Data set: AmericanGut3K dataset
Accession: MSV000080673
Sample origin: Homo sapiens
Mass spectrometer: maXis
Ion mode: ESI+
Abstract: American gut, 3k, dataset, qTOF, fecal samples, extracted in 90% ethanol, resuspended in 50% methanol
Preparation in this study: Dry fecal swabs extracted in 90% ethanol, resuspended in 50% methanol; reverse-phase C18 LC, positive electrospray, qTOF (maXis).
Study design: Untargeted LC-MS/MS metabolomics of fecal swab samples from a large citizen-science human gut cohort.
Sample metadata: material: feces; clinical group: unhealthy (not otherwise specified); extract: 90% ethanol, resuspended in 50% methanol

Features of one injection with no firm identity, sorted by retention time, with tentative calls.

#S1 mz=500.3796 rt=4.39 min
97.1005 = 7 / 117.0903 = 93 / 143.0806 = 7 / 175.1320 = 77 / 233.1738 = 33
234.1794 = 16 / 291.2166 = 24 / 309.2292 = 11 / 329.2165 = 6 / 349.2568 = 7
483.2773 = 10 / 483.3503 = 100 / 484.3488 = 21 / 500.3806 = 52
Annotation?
Mass differences fit NH3 to 483.3503. Fragments with one fitting formula: 143.0806 C6H11N2O2+, 117.0903 C6H13O2+, 97.1005 C7H13+. Formula candidates: C25H50N5O5+ (70% of fragment height); C28H51N3NaO3+ (79% of fragment height). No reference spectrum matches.

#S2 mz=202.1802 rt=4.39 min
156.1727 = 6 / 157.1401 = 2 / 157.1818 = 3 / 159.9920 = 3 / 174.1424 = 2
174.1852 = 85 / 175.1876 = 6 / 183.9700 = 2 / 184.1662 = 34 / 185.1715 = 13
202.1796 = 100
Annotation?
Composition C11H24NO2+; not identified further. This scan alone may not settle the call.

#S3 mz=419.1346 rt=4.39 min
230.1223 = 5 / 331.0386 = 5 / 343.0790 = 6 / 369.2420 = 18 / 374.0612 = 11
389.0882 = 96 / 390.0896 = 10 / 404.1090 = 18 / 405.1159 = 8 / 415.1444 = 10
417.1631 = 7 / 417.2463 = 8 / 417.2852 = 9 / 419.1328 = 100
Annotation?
Tentative composition C21H23O9+.

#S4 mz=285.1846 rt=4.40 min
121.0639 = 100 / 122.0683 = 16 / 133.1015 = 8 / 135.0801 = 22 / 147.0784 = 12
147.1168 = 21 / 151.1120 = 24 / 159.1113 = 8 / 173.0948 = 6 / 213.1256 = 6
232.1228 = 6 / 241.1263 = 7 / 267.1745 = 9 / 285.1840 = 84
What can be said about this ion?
[M+H]+ of C19H24O2; a weak lead is Androsta-1,4-Dien-3,17-Dione, CC12C=CC(=O)C=C1CCC1C2CCC2(C)C(=O)CCC12 or something close to it. This scan alone may not settle the call. (p = 0.66).
Candidates, with the chance of each: Androsta-1,4-Dien-3,17-Dione, CC12C=CC(=O)C=C1CCC1C2CCC2(C)C(=O)CCC12 as [M+H]+ (0.31); CC12CCC3C(CCC4=CC(=O)C=CC43C)C1CC(=O)C2 as [M+H]+ (0.17); CC12C=CC(=O)C=C1CCC1C2CCC2(C)C(O)CCC12O as [M+H-H2O]+ (0.14); CC12C=CC(=O)C=C1CCC1C2CCC2(C)C(O)CC(O)C12 as [M+H-H2O]+ (in silico) (0.03); other (0.35)
Peak assignments: 285.1840 = C19H25O2+ precursor; 213.1256 = C15H17O+ loss of C4H8O; 173.0948 = C12H13O+ loss of C7H12O; 147.1168 = C11H15+ loss of C8H10O2; 135.0801 = C9H11O+ loss of C10H14O; 121.0639 = C8H9O+ loss of C11H16O

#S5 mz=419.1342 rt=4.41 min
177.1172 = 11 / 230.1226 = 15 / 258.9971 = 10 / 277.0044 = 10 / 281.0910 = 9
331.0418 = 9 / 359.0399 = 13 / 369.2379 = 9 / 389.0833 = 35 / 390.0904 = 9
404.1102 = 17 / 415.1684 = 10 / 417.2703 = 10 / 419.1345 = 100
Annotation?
Formula: undetermined. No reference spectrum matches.

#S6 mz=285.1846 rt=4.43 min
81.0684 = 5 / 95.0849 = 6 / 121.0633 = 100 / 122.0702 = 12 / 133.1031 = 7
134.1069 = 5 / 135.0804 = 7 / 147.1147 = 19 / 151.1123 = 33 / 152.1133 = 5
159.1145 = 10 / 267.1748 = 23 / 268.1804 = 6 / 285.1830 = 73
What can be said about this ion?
[M+H]+ of C19H24O2; a weak lead is Androsta-1,4-Dien-3,17-Dione, CC12C=CC(=O)C=C1CCC1C2CCC2(C)C(=O)CCC12 or something close to it. This scan alone may not settle the call. (p = 0.65).
Candidates for C19H24O2 [M+H]+, with the chance of each: Androsta-1,4-Dien-3,17-Dione, CC12C=CC(=O)C=C1CCC1C2CCC2(C)C(=O)CCC12 (0.32); CC12C=CC(=O)C=C1CCC1C2CCC2(C)C(O)=CCC12 (0.13); CC12CCC3C(CCC4=CC(=O)C=CC43C)C1CC(=O)C2 (0.08); CC12C=CC(=O)C=C1CCC1C3CC=CC3(CO)CCC12 (0.08); other (0.39)
Peak assignments: 285.1830 = C19H25O2+ precursor; 135.0804 = C9H11O+ loss of C10H14O; 121.0633 = C8H9O+ loss of C11H16O; 95.0849 = C7H11+ loss of C12H14O2; 81.0684 = C6H9+

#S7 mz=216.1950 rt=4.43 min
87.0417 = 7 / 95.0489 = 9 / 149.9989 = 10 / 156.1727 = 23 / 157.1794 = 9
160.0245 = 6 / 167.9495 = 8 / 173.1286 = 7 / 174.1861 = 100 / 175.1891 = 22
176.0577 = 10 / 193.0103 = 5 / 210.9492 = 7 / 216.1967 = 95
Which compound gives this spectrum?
Mass differences fit C2H4O2 to 156.1727. Formula: undetermined. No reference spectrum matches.

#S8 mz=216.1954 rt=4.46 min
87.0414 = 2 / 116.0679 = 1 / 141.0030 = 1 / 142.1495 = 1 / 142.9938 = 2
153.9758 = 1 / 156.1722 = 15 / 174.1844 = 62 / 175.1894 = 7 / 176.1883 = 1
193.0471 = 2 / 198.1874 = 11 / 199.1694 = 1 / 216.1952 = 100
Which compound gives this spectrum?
Ion C12H26NO2+, likely [M+H]+ of C12H25NO2; structure open. This scan alone may not settle the call. (p = 0.92).
Candidates for C12H25NO2 [M+H]+, with the chance of each: CC(=O)NCCCCCCCCCCO (in silico) (0.13); CCCCCCCCN(CCO)C(C)=O (in silico) (0.04); other (0.83)
Peak assignments: 216.1952 = C12H26NO2+ precursor; 174.1844 = C10H24NO+ loss of C2H2O

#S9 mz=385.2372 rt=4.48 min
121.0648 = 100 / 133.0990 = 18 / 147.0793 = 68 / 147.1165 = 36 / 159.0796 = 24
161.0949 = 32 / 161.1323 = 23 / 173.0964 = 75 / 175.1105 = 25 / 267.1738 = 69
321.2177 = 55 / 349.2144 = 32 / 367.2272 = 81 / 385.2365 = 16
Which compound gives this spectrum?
Ion C24H33O4+, likely [M+H]+ of C24H32O4; structure open. Likely class: Steroids and steroid derivatives. (p = 0.82).
Candidates for C24H32O4 [M+H]+, with the chance of each: CC(C=CC(=O)O)C1CCC2C3CCC4=CC(=O)C=CC4(C)C3CC(O)C12C (0.11); CC12C=CC(=O)C=C1CCC1C2CCC2(C)C1C1CCC1C2(O)CCC(=O)O (0.09); CC(=O)C1(C(C)C(=O)O)CCC2C3CCC4=CC(=O)C=CC4(C)C3CCC21C (0.03); other (0.77)
Peak assignments: 385.2365 = C24H33O4+ precursor; 349.2144 = C24H29O2+ loss of 2 H2O; 321.2177 = C23H29O+ loss of CH2O2 + H2O; 267.1738 = C19H23O+ loss of C5H10O3; 175.1105 = C12H15O+; 161.1323 = C12H17+; 161.0949 = C11H13O+; 159.0796 = C11H11O+; 147.1165 = C11H15+; 147.0793 = C10H11O+; 121.0648 = C8H9O+

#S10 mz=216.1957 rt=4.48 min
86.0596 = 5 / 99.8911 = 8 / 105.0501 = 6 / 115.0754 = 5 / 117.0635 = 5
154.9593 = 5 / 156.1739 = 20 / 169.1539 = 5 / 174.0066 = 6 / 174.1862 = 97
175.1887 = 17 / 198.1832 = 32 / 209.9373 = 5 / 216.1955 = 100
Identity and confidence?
Composition C12H26NO2+; not identified further. This scan alone may not settle the call.

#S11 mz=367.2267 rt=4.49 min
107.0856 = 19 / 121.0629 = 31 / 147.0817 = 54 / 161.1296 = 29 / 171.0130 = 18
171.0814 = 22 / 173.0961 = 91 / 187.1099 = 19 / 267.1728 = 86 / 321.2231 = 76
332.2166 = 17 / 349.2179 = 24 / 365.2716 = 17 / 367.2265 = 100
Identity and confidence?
Tentative composition C24H31O3+.

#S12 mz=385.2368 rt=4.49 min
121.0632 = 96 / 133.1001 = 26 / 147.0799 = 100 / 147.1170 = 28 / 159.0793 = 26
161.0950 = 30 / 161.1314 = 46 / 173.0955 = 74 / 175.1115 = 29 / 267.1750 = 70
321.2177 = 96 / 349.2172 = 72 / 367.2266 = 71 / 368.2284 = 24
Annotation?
Ion C24H33O4+, likely [M+H]+ of C24H32O4; structure open. Likely class: Steroids and steroid derivatives. (p = 0.82).
Candidates for C24H32O4 [M+H]+, with the chance of each: CC(C=CC(=O)O)C1CCC2C3CCC4=CC(=O)C=CC4(C)C3CC(O)C12C (0.10); CC12C=CC(=O)C=C1CCC1C2CCC2(C)C1C1CCC1C2(O)CCC(=O)O (0.09); CC(=O)C1(C(C)C(=O)O)CCC2C3CCC4=CC(=O)C=CC4(C)C3CCC21C (0.03); other (0.78)
Peak assignments: 321.2177 = C23H29O+ loss of CH2O2 + H2O; 175.1115 = C12H15O+; 173.0955 = C12H13O+; 161.1314 = C12H17+; 161.0950 = C11H13O+; 159.0793 = C11H11O+; 147.0799 = C10H11O+; 133.1001 = C10H13+; 121.0632 = C8H9O+

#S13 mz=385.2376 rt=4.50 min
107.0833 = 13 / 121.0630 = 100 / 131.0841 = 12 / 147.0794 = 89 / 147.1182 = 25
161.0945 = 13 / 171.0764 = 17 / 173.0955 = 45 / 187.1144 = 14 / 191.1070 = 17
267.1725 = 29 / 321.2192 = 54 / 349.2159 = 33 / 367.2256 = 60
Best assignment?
Ion C24H33O4+, likely [M+H]+ of C24H32O4; structure open. This scan alone may not settle the call. (p = 0.87).
Candidates for C24H32O4 [M+H]+, with the chance of each: CC(CCC(=O)O)C1CCC2C3CCC4=CC(=O)C=CC4(C)C3CC(=O)C12C (0.26); CC12C=CC(=O)C=C1CCC1C2CCC2(C)C1C1CCC1C2(O)CCC(=O)O (0.06); other (0.68)
Peak assignments: 367.2256 = C24H31O3+ loss of H2O; 321.2192 = C23H29O+ loss of CH2O2 + H2O; 267.1725 = C19H23O+ loss of C5H10O3; 173.0955 = C12H13O+; 161.0945 = C11H13O+; 147.0794 = C10H11O+; 131.0841 = C10H11+; 121.0630 = C8H9O+

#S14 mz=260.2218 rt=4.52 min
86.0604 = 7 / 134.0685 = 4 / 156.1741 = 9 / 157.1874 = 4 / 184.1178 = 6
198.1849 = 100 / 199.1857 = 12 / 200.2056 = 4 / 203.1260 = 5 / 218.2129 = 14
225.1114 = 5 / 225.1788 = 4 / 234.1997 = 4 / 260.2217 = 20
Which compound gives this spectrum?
Tentative composition C14H30NO3+. This scan alone may not settle the call. (p = 0.72).
Candidates for C14H29NO3 [M+H]+, with the chance of each: N-[2-(2-hydroxyethoxy)ethyl]decanamide, CCCCCCCCCC(=O)NCCOCCO (0.29); other (0.71)
Peak assignments: 260.2217 = C14H30NO3+ precursor; 198.1849 = C12H24NO+ loss of C2H6O2; 156.1741 = C10H22N+ loss of C4H8O3; 86.0604 = C4H8NO+ loss of C10H22O2

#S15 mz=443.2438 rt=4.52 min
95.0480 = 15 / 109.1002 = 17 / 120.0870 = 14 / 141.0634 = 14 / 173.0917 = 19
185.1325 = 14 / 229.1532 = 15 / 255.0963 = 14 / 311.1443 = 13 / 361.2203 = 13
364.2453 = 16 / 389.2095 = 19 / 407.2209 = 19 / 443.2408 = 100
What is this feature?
Tentative composition C26H35O6+. This scan alone may not settle the call. Much of the strong signal is not assigned to this ion.

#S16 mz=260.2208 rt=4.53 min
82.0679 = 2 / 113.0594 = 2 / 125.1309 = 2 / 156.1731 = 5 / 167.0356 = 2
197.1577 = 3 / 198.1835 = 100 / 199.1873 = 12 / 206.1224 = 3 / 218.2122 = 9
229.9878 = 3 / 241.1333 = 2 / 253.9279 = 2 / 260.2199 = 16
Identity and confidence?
Tentative composition C14H30NO3+. This scan alone may not settle the call. (p = 0.71).
Candidates for C14H29NO3 [M+H]+, with the chance of each: N-[2-(2-hydroxyethoxy)ethyl]decanamide, CCCCCCCCCC(=O)NCCOCCO (0.11); other (0.89)
Peak assignments: 260.2199 = C14H30NO3+ precursor; 198.1835 = C12H24NO+ loss of C2H6O2; 156.1731 = C10H22N+ loss of C4H8O3

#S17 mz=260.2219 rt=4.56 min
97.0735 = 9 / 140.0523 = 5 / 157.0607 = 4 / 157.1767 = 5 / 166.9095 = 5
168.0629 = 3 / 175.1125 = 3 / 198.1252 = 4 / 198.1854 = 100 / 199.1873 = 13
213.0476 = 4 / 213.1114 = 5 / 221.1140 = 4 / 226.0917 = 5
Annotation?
Composition C14H30NO3+; not identified further. This scan alone may not settle the call.

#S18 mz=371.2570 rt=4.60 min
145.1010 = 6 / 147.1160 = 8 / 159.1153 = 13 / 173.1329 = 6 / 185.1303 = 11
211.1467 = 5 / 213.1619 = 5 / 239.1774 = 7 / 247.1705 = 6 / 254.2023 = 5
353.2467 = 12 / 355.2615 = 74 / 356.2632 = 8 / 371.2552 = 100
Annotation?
Composition C24H35O3+; not identified further.

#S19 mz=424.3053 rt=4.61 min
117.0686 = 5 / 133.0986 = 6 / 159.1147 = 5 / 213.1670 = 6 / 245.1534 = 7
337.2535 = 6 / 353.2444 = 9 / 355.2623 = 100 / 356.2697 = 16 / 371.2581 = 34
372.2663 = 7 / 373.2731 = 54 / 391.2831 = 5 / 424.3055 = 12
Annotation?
Tentative composition C24H42NO5+.

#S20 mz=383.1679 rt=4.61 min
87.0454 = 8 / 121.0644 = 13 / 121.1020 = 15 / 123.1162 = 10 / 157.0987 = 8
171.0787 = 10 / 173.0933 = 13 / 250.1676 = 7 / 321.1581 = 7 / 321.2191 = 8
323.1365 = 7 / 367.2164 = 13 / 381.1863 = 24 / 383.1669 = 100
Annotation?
Tentative composition C17H28NaO8+. This scan alone may not settle the call.

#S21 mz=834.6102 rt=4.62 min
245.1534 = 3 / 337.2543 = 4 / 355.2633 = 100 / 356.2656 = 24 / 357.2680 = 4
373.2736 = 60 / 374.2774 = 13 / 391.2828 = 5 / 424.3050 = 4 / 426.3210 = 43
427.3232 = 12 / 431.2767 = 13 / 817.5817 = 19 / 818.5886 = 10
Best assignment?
Composition C48H84NO10+; not identified further.

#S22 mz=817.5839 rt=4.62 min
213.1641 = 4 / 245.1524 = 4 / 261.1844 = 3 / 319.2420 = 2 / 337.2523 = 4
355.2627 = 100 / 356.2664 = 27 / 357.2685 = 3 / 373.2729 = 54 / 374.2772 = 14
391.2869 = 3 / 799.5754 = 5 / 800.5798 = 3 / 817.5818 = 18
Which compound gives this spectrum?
Composition C48H81O10+; not identified further.

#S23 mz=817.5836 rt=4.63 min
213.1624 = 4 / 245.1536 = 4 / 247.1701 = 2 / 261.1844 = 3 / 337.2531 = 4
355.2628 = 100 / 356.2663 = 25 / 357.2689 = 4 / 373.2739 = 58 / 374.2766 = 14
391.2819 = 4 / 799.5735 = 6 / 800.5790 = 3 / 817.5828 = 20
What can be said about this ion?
Tentative composition C48H81O10+. This scan alone may not settle the call.

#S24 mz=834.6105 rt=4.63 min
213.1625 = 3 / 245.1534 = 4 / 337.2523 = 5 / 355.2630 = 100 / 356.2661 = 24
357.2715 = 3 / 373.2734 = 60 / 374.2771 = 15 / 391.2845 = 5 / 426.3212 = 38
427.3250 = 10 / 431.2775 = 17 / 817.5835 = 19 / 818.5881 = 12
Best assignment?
Composition C48H84NO10+; not identified further. This ion alone may not settle the call.

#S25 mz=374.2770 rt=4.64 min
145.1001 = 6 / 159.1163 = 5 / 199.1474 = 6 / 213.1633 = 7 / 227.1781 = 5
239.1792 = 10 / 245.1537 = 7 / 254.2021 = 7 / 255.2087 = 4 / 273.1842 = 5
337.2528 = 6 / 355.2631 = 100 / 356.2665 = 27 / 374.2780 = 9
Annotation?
Tentative composition C24H37O3+. What was isolated is the M+1 isotope of that ion.

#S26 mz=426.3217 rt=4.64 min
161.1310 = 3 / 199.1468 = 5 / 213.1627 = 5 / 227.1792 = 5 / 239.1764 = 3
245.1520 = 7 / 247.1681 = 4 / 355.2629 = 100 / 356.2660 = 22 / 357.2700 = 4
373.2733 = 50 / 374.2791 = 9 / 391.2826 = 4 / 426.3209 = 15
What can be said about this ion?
Composition C24H44NO5+; not identified further. This scan alone may not settle the call.

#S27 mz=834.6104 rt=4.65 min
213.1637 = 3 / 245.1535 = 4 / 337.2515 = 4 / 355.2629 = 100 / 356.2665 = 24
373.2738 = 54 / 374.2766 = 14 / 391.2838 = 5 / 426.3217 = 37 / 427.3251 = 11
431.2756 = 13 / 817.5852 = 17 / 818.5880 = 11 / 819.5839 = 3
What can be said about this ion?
Composition C48H84NO10+; not identified further. This ion alone may not settle the call.

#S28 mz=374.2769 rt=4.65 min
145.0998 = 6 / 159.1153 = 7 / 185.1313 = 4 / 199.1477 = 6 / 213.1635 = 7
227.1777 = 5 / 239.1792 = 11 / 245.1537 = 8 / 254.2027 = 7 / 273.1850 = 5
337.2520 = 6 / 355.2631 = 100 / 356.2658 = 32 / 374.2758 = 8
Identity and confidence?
Tentative composition C24H37O3+. What was isolated is the M+1 isotope of that ion.

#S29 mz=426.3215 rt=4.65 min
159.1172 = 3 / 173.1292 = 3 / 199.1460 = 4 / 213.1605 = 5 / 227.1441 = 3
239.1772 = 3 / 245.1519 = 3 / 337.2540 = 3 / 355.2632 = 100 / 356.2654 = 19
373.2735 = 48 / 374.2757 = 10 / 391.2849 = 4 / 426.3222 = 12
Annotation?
Composition C24H44NO5+; not identified further. This scan alone may not settle the call.
